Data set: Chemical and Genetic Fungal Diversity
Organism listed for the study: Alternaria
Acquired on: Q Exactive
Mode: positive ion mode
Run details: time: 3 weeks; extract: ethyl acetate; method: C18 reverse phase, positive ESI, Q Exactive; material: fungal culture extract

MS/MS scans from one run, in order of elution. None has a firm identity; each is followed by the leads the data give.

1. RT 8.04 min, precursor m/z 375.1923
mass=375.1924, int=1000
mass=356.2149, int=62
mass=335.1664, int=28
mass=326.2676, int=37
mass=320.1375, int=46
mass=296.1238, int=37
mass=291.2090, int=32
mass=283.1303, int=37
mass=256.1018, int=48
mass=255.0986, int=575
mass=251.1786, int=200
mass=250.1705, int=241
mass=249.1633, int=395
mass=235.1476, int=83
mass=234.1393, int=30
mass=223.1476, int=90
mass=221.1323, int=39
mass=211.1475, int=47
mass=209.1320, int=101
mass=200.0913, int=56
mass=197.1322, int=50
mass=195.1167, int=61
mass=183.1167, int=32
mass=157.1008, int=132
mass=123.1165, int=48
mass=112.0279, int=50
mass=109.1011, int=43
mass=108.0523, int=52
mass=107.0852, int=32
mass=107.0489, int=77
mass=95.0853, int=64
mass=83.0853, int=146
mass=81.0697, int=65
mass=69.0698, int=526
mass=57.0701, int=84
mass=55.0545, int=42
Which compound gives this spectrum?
Ion formula probably C23H28NaO3+. This ion alone may not settle the call. Estimated probability 0.87.
Annotated peaks: 55.0545 C4H7+; 57.0701 C4H9+; 69.0698 C5H9+; 81.0697 C6H9+; 83.0853 C6H11+; 95.0853 C7H11+; 107.0489 C7H7O+; 107.0852 C8H11+; 109.1011 C8H13+; 123.1165 C9H15+; 157.1008 C12H13+; 183.1167 C14H15+; 195.1167 C15H15+; 197.1322 C15H17+; 209.1320 C16H17+; 211.1475 C16H19+; 221.1323 C17H17+; 223.1476 C17H19+; 235.1476 C18H19+; 249.1633 C19H21+; 250.1705 C19H22+•; 251.1786 C19H23+; 255.0986 C14H16NaO3+; 283.1303 C16H20NaO3+; 291.2090 C22H27+; 375.1924 C23H28NaO3+ precursor

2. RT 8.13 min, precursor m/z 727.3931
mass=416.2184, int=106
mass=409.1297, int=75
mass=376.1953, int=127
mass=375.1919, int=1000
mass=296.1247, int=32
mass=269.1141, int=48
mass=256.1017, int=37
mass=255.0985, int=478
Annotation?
Ion formula probably C46H56NaO6+. This ion alone may not settle the call. Estimated probability 0.85.
Annotated peaks: 255.0985 C14H16NaO3+; 269.1141 C15H18NaO3+; 375.1919 C23H28NaO3+; 416.2184 C24H32O6+•

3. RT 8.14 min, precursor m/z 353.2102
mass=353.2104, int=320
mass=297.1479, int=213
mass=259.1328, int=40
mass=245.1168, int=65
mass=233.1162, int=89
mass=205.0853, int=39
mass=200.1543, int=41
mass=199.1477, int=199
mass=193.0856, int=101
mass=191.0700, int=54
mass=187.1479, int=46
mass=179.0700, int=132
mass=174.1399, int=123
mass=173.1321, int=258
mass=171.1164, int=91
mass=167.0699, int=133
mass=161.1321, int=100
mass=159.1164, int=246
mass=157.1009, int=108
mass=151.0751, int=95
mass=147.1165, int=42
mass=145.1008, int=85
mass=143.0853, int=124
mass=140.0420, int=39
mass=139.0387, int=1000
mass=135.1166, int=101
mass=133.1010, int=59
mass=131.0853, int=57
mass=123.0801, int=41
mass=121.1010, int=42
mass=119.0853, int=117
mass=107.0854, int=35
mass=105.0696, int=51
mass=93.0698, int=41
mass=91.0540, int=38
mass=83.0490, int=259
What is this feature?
Ion C23H29O3+, likely [M+H]+ of C23H28O3; structure open. Estimated probability 0.77.
Annotated peaks: 83.0490 C5H7O+; 93.0698 C7H9+; 105.0696 C8H9+; 119.0853 C9H11+; 121.1010 C9H13+; 123.0801 C8H11O+; 131.0853 C10H11+; 133.1010 C10H13+; 135.1166 C10H15+; 139.0387 C7H7O3+; 143.0853 C11H11+; 145.1008 C11H13+; 147.1165 C11H15+; 151.0751 C9H11O2+; 157.1009 C12H13+; 159.1164 C12H15+; 161.1321 C12H17+; 167.0699 C9H11O3+; 171.1164 C13H15+; 173.1321 C13H17+; 174.1399 C13H18+•; 179.0700 C10H11O3+; 187.1479 C14H19+; 191.0700 C11H11O3+; 193.0856 C11H13O3+; 199.1477 C15H19+; 233.1162 C14H17O3+; 245.1168 C15H17O3+; 259.1328 C16H19O3+; 297.1479 C19H21O3+; 353.2104 C23H29O3+ precursor
Ranked candidates for C23H28O3 [M+H]+: Citreoviripyrone A, COc1cc(=O)oc(C=CC=CC2C(C)C3(C)C=C(C)C=C(C)C23)c1C, p=0.20; Citreomontanin, CC=C(C)C=C(C)C=C(C)C=CC=CC=Cc1oc(=O)cc(OC)c1C, p=0.18; other, p=0.62

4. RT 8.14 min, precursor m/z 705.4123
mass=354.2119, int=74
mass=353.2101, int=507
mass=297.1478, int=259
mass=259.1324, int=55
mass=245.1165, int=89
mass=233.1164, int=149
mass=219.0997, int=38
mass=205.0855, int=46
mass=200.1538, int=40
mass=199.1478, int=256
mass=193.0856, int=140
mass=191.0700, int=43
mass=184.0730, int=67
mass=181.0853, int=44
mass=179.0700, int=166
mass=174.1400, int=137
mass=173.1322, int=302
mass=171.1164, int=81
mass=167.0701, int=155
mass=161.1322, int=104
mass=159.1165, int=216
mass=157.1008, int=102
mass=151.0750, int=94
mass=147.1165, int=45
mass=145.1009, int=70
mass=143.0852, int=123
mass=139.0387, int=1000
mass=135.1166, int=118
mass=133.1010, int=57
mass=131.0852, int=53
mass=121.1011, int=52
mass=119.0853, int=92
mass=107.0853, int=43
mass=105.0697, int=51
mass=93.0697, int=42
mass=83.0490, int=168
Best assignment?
Ion formula probably C46H57O6+. This ion alone may not settle the call. Estimated probability 0.80.
Annotated peaks: 83.0490 C5H7O+; 93.0697 C7H9+; 105.0697 C8H9+; 107.0853 C8H11+; 119.0853 C9H11+; 121.1011 C9H13+; 131.0852 C10H11+; 133.1010 C10H13+; 135.1166 C10H15+; 139.0387 C7H7O3+; 143.0852 C11H11+; 145.1009 C11H13+; 147.1165 C11H15+; 151.0750 C9H11O2+; 157.1008 C12H13+; 159.1165 C12H15+; 161.1322 C12H17+; 167.0701 C9H11O3+; 171.1164 C13H15+; 173.1322 C13H17+; 174.1400 C13H18+•; 179.0700 C10H11O3+; 181.0853 C10H13O3+; 191.0700 C11H11O3+; 193.0856 C11H13O3+; 199.1478 C15H19+; 205.0855 C12H13O3+; 233.1164 C14H17O3+; 245.1165 C15H17O3+; 259.1324 C16H19O3+; 297.1478 C19H21O3+; 353.2101 C23H29O3+

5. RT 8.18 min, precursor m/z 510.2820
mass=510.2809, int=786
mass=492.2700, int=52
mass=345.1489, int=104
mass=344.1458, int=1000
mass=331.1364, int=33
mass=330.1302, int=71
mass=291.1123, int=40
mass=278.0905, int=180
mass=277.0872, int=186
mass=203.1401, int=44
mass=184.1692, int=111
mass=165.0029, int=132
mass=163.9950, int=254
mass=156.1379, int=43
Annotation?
Formula candidates: C28H41NNaO6+, score 0.16.

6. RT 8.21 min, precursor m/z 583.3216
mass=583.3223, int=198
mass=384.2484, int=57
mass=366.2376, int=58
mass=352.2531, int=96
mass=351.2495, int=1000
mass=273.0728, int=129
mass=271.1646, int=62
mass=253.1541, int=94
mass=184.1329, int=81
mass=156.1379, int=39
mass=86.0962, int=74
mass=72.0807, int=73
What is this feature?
By mass alone: 86.0962 C5H12N+, 72.0807 C4H10N+.

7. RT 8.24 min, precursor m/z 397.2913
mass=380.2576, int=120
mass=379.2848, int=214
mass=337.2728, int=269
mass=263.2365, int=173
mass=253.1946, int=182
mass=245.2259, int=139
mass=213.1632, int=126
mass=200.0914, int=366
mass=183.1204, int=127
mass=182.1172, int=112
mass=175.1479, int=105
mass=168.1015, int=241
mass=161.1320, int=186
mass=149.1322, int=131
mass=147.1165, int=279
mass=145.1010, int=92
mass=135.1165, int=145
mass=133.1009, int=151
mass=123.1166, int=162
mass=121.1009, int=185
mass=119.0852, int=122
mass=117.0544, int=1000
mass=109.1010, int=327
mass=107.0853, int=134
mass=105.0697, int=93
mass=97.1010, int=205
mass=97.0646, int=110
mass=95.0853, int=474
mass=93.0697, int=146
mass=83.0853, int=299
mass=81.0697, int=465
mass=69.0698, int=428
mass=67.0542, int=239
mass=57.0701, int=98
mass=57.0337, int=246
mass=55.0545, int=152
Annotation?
By mass alone: 161.1320 C12H17+, 149.1322 C11H17+, 147.1165 C11H15+, 145.1010 C11H13+, 135.1165 C10H15+, 133.1009 C10H13+, 123.1166 C9H15+, 121.1009 C9H13+, 119.0852 C9H11+, 117.0544 C5H9O3+, 109.1010 C8H13+, 107.0853 C8H11+, 105.0697 C8H9+, 97.1010 C7H13+, 97.0646 C6H9O+, 95.0853 C7H11+, 93.0697 C7H9+, 83.0853 C6H11+, 81.0697 C6H9+, 69.0698 C5H9+, 67.0542 C5H7+, 57.0701 C4H9+, 57.0337 C3H5O+, 55.0545 C4H7+.

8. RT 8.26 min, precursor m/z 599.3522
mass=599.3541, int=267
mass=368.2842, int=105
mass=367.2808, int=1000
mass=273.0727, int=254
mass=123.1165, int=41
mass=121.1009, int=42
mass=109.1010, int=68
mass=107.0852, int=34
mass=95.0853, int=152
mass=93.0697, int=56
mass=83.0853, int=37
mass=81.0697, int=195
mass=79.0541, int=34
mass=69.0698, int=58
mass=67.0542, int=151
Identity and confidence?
By mass alone: 109.1010 C8H13+, 95.0853 C7H11+, 93.0697 C7H9+, 81.0697 C6H9+, 69.0698 C5H9+, 67.0542 C5H7+.

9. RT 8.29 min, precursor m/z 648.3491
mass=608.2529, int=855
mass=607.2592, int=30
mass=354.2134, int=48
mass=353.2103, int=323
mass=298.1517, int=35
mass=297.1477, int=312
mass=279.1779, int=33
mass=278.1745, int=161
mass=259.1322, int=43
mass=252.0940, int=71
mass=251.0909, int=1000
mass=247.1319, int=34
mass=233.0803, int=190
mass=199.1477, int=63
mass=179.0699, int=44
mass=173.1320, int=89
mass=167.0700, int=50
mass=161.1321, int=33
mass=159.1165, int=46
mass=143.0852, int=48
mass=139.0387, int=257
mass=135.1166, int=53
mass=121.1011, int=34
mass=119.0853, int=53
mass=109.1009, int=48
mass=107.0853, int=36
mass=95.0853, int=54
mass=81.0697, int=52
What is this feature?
By mass alone: 173.1320 C13H17+, 139.0387 C7H7O3+, 135.1166 C10H15+, 119.0853 C9H11+, 95.0853 C7H11+, 81.0697 C6H9+.

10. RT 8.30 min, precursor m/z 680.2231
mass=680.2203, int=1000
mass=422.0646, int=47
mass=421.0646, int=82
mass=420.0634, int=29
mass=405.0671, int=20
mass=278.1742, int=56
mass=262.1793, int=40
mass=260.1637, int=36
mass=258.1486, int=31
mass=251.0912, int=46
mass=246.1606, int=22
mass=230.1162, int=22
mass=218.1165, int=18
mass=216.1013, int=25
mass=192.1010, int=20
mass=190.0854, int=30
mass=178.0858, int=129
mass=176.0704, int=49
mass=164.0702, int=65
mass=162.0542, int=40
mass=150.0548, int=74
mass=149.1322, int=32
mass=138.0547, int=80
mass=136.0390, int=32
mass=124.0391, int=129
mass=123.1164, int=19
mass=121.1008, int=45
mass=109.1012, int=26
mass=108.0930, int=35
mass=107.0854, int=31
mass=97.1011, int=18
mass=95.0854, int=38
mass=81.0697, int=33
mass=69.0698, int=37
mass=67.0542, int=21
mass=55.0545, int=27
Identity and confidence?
By mass alone: 149.1322 C11H17+, 138.0547 C7H8NO2+, 124.0391 C6H6NO2+, 123.1164 C9H15+, 121.1008 C9H13+, 109.1012 C8H13+, 107.0854 C8H11+, 97.1011 C7H13+, 95.0854 C7H11+, 81.0697 C6H9+, 69.0698 C5H9+, 67.0542 C5H7+, 55.0545 C4H7+.

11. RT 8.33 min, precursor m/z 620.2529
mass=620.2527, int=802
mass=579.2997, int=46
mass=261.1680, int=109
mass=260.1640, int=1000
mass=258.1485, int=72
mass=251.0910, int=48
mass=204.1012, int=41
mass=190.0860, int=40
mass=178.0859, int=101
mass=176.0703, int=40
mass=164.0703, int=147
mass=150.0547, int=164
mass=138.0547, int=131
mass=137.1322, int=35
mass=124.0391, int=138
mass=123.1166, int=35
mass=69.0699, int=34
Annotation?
Formula candidates: C27H42NO15+, score 0.82. Under C27H42NO15+: main product ions: 260.1640 C16H22NO2+, 258.1485 C16H20NO2+, 251.0910 C13H15O5+, 204.1012 C12H14NO2+, 190.0860 C11H12NO2+, 178.0859 C10H12NO2+, 164.0703 C9H10NO2+, 150.0547 C8H8NO2+.

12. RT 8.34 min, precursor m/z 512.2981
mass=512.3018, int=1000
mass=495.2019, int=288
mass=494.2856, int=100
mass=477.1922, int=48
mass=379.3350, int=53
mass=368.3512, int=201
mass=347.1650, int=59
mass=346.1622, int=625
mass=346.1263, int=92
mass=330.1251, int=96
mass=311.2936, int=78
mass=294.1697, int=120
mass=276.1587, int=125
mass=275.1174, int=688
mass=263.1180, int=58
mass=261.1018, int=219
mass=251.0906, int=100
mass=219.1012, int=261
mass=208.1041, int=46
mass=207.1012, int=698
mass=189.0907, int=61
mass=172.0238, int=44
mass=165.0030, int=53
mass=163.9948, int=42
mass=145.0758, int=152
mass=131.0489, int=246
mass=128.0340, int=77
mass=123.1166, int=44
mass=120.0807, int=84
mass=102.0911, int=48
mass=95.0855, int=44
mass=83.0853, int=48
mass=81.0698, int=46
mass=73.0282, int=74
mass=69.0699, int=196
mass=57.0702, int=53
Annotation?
By mass alone: 172.0238 C6H6NO5+, 145.0758 C9H9N2+, 128.0340 C5H6NO3+, 123.1166 C9H15+, 120.0807 C8H10N+, 102.0911 C5H12NO+, 95.0855 C7H11+, 83.0853 C6H11+, 81.0698 C6H9+, 73.0282 C3H5O2+, 69.0699 C5H9+, 57.0702 C4H9+.

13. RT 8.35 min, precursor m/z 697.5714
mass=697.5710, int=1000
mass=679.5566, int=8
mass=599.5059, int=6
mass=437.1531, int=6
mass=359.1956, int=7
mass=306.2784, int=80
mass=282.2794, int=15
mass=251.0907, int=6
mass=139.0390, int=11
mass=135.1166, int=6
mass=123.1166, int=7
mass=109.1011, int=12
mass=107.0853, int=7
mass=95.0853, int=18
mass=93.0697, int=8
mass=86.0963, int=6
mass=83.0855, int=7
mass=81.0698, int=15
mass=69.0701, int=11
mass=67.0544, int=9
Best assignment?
Ion formula probably C40H77N2O7+. This ion alone may not settle the call. Estimated probability 0.74.
Annotated peaks: 67.0544 C5H7+; 69.0701 C5H9+; 81.0698 C6H9+; 83.0855 C6H11+; 86.0963 C5H12N+; 93.0697 C7H9+; 95.0853 C7H11+; 107.0853 C8H11+; 109.1011 C8H13+; 123.1166 C9H15+; 135.1166 C10H15+; 139.0390 C7H7O3+; 251.0907 C13H15O5+; 282.2794 C18H36NO+; 306.2784 C20H36NO+; 697.5710 C40H77N2O7+ precursor

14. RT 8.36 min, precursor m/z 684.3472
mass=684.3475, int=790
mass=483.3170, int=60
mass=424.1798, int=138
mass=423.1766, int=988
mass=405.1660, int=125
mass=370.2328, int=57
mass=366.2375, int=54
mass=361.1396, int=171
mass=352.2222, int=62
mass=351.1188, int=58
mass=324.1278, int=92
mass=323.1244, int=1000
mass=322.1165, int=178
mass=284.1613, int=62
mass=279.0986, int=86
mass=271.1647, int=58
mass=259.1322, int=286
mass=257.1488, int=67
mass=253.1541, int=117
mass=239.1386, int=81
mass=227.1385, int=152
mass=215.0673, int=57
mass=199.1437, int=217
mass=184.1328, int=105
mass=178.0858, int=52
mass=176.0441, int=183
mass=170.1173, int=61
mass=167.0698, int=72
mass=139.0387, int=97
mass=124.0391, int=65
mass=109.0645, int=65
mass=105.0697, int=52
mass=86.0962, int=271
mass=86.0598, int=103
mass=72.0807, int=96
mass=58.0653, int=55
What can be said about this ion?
By mass alone: 170.1173 C9H16NO2+, 139.0387 C7H7O3+, 124.0391 C6H6NO2+, 109.0645 C7H9O+, 105.0697 C8H9+, 86.0962 C5H12N+, 86.0598 C4H8NO+, 72.0807 C4H10N+, 58.0653 C3H8N+. Commonly read as 86.0962 (leucine or isoleucine immonium), though other structures fit.

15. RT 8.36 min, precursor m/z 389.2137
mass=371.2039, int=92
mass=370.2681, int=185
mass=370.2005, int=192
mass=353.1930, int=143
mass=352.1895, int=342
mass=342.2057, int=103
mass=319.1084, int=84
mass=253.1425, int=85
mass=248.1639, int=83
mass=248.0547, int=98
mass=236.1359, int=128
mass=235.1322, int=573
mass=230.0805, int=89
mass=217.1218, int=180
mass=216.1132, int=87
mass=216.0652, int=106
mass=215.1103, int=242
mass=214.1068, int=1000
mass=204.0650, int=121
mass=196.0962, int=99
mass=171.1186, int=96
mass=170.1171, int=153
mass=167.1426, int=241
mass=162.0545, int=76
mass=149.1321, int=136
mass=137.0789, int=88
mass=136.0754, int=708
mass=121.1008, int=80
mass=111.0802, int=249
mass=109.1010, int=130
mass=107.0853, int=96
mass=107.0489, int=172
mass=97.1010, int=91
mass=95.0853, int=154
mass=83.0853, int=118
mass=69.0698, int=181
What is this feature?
By mass alone: 170.1171 C9H16NO2+, 167.1426 C11H19O+, 149.1321 C11H17+, 136.0754 C8H10NO+, 121.1008 C9H13+, 111.0802 C7H11O+, 109.1010 C8H13+, 107.0853 C8H11+, 107.0489 C7H7O+, 97.1010 C7H13+, 95.0853 C7H11+, 83.0853 C6H11+, 69.0698 C5H9+. Commonly read as 136.0754 (tyrosine immonium), though other structures fit.

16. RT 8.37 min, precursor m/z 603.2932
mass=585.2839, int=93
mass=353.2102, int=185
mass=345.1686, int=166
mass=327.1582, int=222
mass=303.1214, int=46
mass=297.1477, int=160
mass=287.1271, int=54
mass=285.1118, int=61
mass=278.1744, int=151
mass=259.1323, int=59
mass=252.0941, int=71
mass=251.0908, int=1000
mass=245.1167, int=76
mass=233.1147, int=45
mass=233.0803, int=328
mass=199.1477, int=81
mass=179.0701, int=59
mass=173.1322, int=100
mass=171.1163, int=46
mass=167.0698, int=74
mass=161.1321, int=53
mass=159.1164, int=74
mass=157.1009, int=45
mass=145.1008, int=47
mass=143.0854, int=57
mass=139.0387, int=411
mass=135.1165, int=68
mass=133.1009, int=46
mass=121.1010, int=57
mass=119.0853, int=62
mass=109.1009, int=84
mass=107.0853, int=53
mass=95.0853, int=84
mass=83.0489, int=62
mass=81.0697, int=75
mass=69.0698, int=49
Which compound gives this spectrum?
Formula candidates: C36H43O8+, score 0.88. The first would be C36H42O8 as [M+H]+. Under C36H43O8+: fragment formulas: 585.2839 C36H41O7+, 353.2102 C23H29O3+, 345.1686 C20H25O5+, 327.1582 C20H23O4+, 303.1214 C17H19O5+, 297.1477 C19H21O3+, 287.1271 C17H19O4+, 285.1118 C17H17O4+, 259.1323 C16H19O3+, 251.0908 C13H15O5+, 245.1167 C15H17O3+, 233.0803 C13H13O4+, 199.1477 C15H19+, 179.0701 C10H11O3+, 173.1322 C13H17+, 171.1163 C13H15+, 167.0698 C9H11O3+, 161.1321 C12H17+, 159.1164 C12H15+, 157.1009 C12H13+, 145.1008 C11H13+, 143.0854 C11H11+, 139.0387 C7H7O3+, 135.1165 C10H15+, 133.1009 C10H13+, 121.1010 C9H13+, 119.0853 C9H11+, 109.1009 C8H13+, 107.0853 C8H11+, 95.0853 C7H11+, 83.0489 C5H7O+, 81.0697 C6H9+, 69.0698 C5H9+.
